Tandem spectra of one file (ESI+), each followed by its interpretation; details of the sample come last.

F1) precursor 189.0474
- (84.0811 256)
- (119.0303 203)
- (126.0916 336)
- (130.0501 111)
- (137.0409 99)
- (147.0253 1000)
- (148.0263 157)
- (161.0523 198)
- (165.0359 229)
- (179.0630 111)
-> Mass differences fit CO to 161.0523. By mass alone: 130.0501 C5H8NO3+. Eluted at 0.3 min.

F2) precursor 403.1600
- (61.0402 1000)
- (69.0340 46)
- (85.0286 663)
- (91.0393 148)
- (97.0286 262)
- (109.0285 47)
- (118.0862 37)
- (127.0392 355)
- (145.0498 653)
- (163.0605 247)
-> By mass alone: 91.0393 C3H7O3+, 85.0286 C4H5O2+. Eluted at 0.3 min.

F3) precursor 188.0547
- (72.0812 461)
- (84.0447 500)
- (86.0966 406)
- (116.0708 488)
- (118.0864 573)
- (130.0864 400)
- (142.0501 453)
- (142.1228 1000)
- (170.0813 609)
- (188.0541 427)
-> Ion formula C7H10NO5+; adduct and structure open. This scan alone may not settle the call. Eluted at 0.4 min.

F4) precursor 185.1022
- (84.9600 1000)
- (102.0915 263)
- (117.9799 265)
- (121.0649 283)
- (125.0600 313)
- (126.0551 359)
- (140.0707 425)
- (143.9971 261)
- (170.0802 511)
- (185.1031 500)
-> No confident match or formula. Eluted at 0.7 min.

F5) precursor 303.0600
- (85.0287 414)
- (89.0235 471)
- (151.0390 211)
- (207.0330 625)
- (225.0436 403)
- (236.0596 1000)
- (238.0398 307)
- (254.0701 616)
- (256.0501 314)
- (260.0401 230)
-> By mass alone: 89.0235 C3H5O3+, 85.0287 C4H5O2+. Eluted at 1.3 min.

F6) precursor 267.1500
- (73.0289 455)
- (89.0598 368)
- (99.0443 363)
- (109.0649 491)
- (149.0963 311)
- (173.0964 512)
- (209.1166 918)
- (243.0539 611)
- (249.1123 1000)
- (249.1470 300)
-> No confident match or formula. Eluted at 1.8 min.

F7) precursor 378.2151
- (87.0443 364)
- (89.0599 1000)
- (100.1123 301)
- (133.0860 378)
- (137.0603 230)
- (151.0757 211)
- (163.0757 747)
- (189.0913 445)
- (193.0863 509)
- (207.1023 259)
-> By mass alone: 100.1123 C6H14N+, 89.0599 C4H9O2+, 87.0443 C4H7O2+. Eluted at 2.0 min.

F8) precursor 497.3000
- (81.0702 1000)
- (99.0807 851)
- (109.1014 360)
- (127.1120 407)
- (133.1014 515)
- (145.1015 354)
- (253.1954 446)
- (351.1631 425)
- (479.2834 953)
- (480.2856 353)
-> By mass alone: 145.1015 C11H13+, 133.1014 C10H13+, 109.1014 C8H13+, 99.0807 C6H11O+, 81.0702 C6H9+. Eluted at 2.8 min.

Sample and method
Organism: Homo sapiens
Instrument: Q Exactive
Sample: time: day 4; extract: ethanol-water (9:1); method: C18 reverse phase, positive ESI, Q Exactive; material: feces
